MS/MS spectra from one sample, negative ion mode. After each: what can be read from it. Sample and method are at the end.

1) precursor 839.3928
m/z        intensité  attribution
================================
59.0139    1000       C2H3O2-
69.0343    37
71.0139    425        C3H3O2-
73.0296    122        C3H5O2-
81.0346    26
83.0139    114        C4H3O2-
85.0296    196        C4H5O2-
87.0088    54         C3H3O3-
89.0245    145        C3H5O3-
95.0141    52         C5H3O2-
96.9596    22
97.0295    55         C5H5O2-
99.0088    45         C4H3O3-
101.0246   263        C4H5O3-
111.0090   31
112.0166   21
113.0246   257        C5H5O3-
119.0350   33
125.0246   126        C6H5O3-
143.0353   68         C6H7O4-
161.0454   70         C6H9O5-
213.1868   36
469.3159   26
487.3271   100        C26H47O8-
505.3374   55
631.3706   440        C32H55O12-
632.3723   71
649.3808   760        C32H57O13-
650.3828   140
667.3939   198        C32H59O14-
668.3927   39
691.3900   210        C34H59O14-
692.3890   49
709.4034   341        C34H61O15-
710.4019   60
751.4119   37
Interpretation: Tentative composition C38H63O20-. (p = 0.73). CE 27.5.

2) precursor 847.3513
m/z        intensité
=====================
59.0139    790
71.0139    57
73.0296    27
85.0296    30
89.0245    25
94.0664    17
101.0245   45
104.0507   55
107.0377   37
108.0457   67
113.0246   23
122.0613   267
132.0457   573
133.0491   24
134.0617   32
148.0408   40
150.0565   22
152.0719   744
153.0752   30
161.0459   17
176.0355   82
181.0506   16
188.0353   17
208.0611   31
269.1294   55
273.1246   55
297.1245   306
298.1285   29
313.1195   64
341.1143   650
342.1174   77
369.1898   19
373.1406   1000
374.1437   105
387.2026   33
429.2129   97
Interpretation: Low-mass fragments fit 152.0719 C8H10NO2-, 122.0613 C7H8NO-, 108.0457 C6H6NO-, 104.0507 C7H6N-, 71.0139 C3H3O2-, 59.0139 C2H3O2-. CE 27.5.

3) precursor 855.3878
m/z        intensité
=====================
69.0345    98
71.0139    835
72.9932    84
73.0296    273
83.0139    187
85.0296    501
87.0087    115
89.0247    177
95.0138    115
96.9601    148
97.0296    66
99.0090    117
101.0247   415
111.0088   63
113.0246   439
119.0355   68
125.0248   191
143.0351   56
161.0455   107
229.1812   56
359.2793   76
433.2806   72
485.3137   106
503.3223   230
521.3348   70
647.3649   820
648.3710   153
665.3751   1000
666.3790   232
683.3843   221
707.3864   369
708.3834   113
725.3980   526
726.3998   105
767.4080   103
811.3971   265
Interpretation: Losses from the precursor: CO2 to 811.3971. Low-mass fragments fit 161.0455 C6H9O5-, 143.0351 C6H7O4-, 125.0248 C6H5O3-, 119.0355 C4H7O4-, 113.0246 C5H5O3-, 111.0088 C5H3O3-, 101.0247 C4H5O3-, 99.0090 C4H3O3-, 97.0296 C5H5O2-, 95.0138 C5H3O2-, 89.0247 C3H5O3-, 87.0087 C3H3O3-, 85.0296 C4H5O2-, 83.0139 C4H3O2-, 73.0296 C3H5O2-, 72.9932 C2HO3-, 71.0139 C3H3O2-, 69.0345 C4H5O-. CE 27.5.

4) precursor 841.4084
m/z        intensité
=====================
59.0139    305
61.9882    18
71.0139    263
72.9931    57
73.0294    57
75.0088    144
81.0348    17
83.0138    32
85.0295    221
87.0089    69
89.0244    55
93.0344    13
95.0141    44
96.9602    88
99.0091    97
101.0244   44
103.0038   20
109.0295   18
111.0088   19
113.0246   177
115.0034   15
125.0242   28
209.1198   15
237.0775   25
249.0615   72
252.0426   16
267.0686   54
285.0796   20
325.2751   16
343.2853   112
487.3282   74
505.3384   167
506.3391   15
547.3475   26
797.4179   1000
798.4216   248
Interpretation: Losses from the precursor: CO2 to 797.4179. Low-mass fragments fit 113.0246 C5H5O3-, 99.0091 C4H3O3-, 89.0244 C3H5O3-, 87.0089 C3H3O3-, 85.0295 C4H5O2-, 75.0088 C2H3O3-, 73.0294 C3H5O2-, 72.9931 C2HO3-, 71.0139 C3H3O2-, 59.0139 C2H3O2-. CE 27.5.

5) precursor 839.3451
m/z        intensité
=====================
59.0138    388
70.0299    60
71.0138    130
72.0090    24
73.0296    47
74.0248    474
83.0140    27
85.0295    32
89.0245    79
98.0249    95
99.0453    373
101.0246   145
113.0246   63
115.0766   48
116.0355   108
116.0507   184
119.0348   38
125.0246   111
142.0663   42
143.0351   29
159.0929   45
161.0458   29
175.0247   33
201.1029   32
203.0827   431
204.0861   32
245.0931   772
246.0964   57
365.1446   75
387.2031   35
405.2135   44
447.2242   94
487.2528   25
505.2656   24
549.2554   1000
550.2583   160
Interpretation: Low-mass fragments fit 125.0246 C6H5O3-, 116.0507 C8H6N-, 116.0355 C4H6NO3-, 113.0246 C5H5O3-, 101.0246 C4H5O3-, 99.0453 C5H7O2-, 98.0249 C4H4NO2-, 89.0245 C3H5O3-, 74.0248 C2H4NO2-, 71.0138 C3H3O2-, 70.0299 C3H4NO-, 59.0138 C2H3O2-. CE 27.5.

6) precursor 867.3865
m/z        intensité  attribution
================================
70.0297    57
71.0139    1000       C3H3O2-
73.0295    490        C3H5O2-
74.0248    332
83.0139    169        C4H3O2-
85.0296    382        C4H5O2-
87.0090    67         C3H3O3-
89.0245    460        C3H5O3-
95.0135    88         C5H3O2-
98.0248    94
99.0089    84         C4H3O3-
101.0245   667        C4H5O3-
113.0246   485        C5H5O3-
116.0360   60
116.0502   144
119.0354   146        C4H7O4-
143.0345   62         C6H7O4-
159.0303   58         C6H7O5-
161.0456   223        C6H9O5-
189.1283   263        C13H17O-
203.0828   330
245.0933   794
289.1655   83         C14H25O6-
293.0461   493        C17H9O5-
307.1763   408        C14H27O7-
349.1867   962        C16H29O8-
350.1897   88
369.1909   142
387.2026   362        C19H31O8-
393.1775   60         C17H29O10-
413.0869   133
429.2129   688        C21H33O9-
430.2159   77
577.1569   660
577.2452   63
578.1611   87
Interpretation: Tentative composition C39H63O21-. (p = 0.57). CE 27.5.

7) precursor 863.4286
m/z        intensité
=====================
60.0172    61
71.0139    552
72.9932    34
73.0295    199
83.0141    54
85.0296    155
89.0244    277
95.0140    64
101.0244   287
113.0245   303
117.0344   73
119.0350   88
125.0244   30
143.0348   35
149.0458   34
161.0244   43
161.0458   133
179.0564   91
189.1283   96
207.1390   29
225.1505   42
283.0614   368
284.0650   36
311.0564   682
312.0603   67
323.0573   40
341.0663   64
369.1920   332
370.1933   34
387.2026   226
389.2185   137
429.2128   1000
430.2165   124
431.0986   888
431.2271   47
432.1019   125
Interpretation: Low-mass fragments fit 161.0458 C6H9O5-, 119.0350 C4H7O4-, 117.0344 C8H5O-, 113.0245 C5H5O3-, 101.0244 C4H5O3-, 95.0140 C5H3O2-, 89.0244 C3H5O3-, 85.0296 C4H5O2-, 83.0141 C4H3O2-, 73.0295 C3H5O2-, 71.0139 C3H3O2-. CE 27.5.

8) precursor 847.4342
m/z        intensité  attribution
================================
59.0139    1000       C2H3O2-
60.0171    14
69.0346    10
71.0139    143        C3H3O2-
72.9932    13
73.0295    106        C3H5O2-
75.0089    13
83.0139    37
85.0296    43         C4H5O2-
87.0090    15
89.0246    70         C3H5O3-
95.0140    12
96.9600    19
101.0246   130        C4H5O3-
113.0177   14
113.0244   62         C5H5O3-
119.0350   29
131.0348   13
143.0350   14
149.0455   34
152.0113   10
161.0457   50         C6H9O5-
167.0347   10
179.0561   15
195.0508   14
221.0672   12
297.0800   10
371.2070   19
413.2172   49
Interpretation: Tentative composition C41H67O18-. (p = 0.87). CE 27.5.

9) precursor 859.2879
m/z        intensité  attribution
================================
71.0139    118        C3H3O2-
72.9931    23
73.0294    42         C3H5O2-
83.0140    15
85.0295    56         C4H5O2-
87.0088    10
89.0244    58         C3H5O3-
95.0138    26
96.9596    12
99.0088    27
101.0246   47         C4H5O3-
108.0218   564        C6H4O2-•
109.0298   136        C6H5O2-
113.0245   37
123.0448   10
135.0449   14
151.0401   28
152.0116   1000       C7H4O4-•
153.0192   61         C7H5O4-
161.0455   32
161.1337   17
163.0397   59         C9H7O3-
167.1593   10
177.0195   15
179.0351   21
205.1236   23
315.0720   23
429.1027   76
445.2079   11
447.1143   227        C18H23O13-
448.1186   24
551.7654   11
635.2345   13
679.2206   38
760.3150   13
859.2873   711        C38H51O22- (precursor)
Interpretation: Ion C38H51O22-, likely [M-H]- of C38H52O22; structure open. (p = 0.87). CE 27.5.

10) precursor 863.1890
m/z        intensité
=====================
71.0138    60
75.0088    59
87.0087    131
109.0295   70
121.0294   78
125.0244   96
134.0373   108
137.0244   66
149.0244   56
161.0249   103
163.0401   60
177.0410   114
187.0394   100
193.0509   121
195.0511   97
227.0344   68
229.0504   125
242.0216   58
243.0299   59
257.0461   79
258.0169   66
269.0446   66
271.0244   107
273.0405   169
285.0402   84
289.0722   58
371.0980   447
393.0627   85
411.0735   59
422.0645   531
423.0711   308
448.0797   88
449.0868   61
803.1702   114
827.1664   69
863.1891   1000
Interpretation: Losses from the precursor: C2H4O2 to 803.1702. Low-mass fragments fit 125.0244 C6H5O3-, 121.0294 C7H5O2-, 109.0295 C6H5O2-, 87.0087 C3H3O3-, 75.0088 C2H3O3-, 71.0138 C3H3O2-. CE 27.5.

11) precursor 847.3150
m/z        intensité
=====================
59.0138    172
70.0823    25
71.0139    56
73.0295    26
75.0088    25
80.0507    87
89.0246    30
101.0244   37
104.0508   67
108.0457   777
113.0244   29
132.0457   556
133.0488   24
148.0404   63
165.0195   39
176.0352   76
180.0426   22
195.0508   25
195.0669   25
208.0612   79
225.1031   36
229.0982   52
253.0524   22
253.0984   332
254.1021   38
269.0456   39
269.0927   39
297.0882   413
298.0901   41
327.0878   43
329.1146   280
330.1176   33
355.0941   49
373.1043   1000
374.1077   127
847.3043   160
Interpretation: Low-mass fragments fit 108.0457 C6H6NO-, 104.0508 C7H6N-, 80.0507 C5H6N-, 71.0139 C3H3O2-, 59.0138 C2H3O2-. CE 27.5.

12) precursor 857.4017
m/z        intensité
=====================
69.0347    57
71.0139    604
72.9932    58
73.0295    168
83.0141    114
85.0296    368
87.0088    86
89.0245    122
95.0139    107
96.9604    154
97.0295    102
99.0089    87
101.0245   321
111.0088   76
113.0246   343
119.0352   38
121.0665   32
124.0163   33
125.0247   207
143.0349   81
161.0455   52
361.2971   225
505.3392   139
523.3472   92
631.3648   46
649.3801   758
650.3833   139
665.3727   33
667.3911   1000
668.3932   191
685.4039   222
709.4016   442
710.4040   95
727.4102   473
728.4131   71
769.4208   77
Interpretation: Low-mass fragments fit 161.0455 C6H9O5-, 143.0349 C6H7O4-, 125.0247 C6H5O3-, 113.0246 C5H5O3-, 111.0088 C5H3O3-, 101.0245 C4H5O3-, 99.0089 C4H3O3-, 97.0295 C5H5O2-, 95.0139 C5H3O2-, 89.0245 C3H5O3-, 87.0088 C3H3O3-, 85.0296 C4H5O2-, 83.0141 C4H3O2-, 73.0295 C3H5O2-, 72.9932 C2HO3-, 71.0139 C3H3O2-, 69.0347 C4H5O-. CE 27.5.

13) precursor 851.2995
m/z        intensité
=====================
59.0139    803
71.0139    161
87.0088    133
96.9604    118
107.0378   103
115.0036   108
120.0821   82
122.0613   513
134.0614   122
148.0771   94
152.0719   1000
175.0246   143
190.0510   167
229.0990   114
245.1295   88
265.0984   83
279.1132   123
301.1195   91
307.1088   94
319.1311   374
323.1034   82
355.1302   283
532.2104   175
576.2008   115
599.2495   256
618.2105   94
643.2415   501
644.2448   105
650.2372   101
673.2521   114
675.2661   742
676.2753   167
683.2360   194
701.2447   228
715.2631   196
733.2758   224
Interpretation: Losses from the precursor: C6H8O6 to 675.2661. Low-mass fragments fit 152.0719 C8H10NO2-, 122.0613 C7H8NO-, 120.0821 C8H10N-, 115.0036 C4H3O4-, 87.0088 C3H3O3-, 71.0139 C3H3O2-, 59.0139 C2H3O2-. CE 27.5.

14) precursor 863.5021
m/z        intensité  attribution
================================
61.9883    16
69.0346    17
71.0139    156        C3H3O2-
72.9932    13
73.0297    22
80.0268    12
81.0348    18
83.0140    19
83.0503    55         C5H7O-
85.0296    43         C4H5O2-
87.0089    46         C3H3O3-
89.0245    144        C3H5O3-
95.0139    17
97.0295    28
101.0245   125        C4H5O3-
113.0246   78         C5H5O3-
119.0349   33
125.0246   61         C6H5O3-
143.0348   29
161.0458   31
163.1128   40         C11H15O-
165.1287   23
179.0562   40         C6H11O6-
209.1184   1000       C12H17O3-
210.1218   47
227.1290   125        C12H19O4-
235.0823   53         C9H15O7-
255.2330   535        C16H31O2-
256.2363   45
287.0782   22
305.0873   24
379.1246   81         C15H23O11-
397.1353   374        C15H25O12-
398.1388   23
415.1465   89         C15H27O13-
653.3741   13
Interpretation: Tentative composition C43H75O17-. (p = 0.62). CE 27.5.

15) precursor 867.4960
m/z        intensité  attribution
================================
61.9882    35
71.0139    173        C3H3O2-
72.9931    17
73.0293    25
83.0138    23
85.0296    37
87.0091    35
89.0245    165        C3H5O3-
92.9578    15
97.0299    24
101.0245   112        C4H5O3-
113.0245   75         C5H5O3-
119.0347   31
125.0247   75         C6H5O3-
143.0345   22
161.0454   54         C6H9O5-
171.1028   1000       C9H15O3-
172.1062   30
179.0557   31
217.0708   26
229.8880   17
235.0819   51         C9H15O7-
253.0955   17
255.2332   622        C16H31O2-
256.2366   70
287.0772   41         C12H15O8-
305.0868   34
379.1262   188        C15H23O11-
397.1347   376        C15H25O12-
398.1367   29
415.1451   61         C15H27O13-
551.2317   47
569.2457   41         C24H41O15-
590.4689   19
635.3680   24
653.3729   44
Interpretation: Tentative composition C42H75O18-. (p = 0.81). CE 27.5.

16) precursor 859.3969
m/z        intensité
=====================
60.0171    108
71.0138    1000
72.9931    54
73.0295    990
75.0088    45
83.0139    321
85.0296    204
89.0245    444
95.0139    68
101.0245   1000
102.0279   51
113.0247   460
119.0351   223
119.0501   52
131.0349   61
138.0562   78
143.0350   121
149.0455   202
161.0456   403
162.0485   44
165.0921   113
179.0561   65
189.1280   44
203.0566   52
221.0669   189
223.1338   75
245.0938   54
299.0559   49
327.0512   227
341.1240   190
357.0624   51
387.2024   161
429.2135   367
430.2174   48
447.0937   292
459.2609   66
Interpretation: Low-mass fragments fit 161.0456 C6H9O5-, 149.0455 C5H9O5-, 143.0350 C6H7O4-, 138.0562 C7H8NO2-, 131.0349 C5H7O4-, 119.0501 C8H7O-, 119.0351 C4H7O4-, 113.0247 C5H5O3-, 101.0245 C4H5O3-, 95.0139 C5H3O2-, 89.0245 C3H5O3-, 85.0296 C4H5O2-, 83.0139 C4H3O2-, 73.0295 C3H5O2-, 72.9931 C2HO3-, 71.0138 C3H3O2-. CE 27.5.

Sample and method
Organism listed for the study: Amorpha fruticosa
Mass spectrometer: Q Exactive
Project: Reference metabolome of Amorpha fruticosa, several tissues, redundant spectra removed
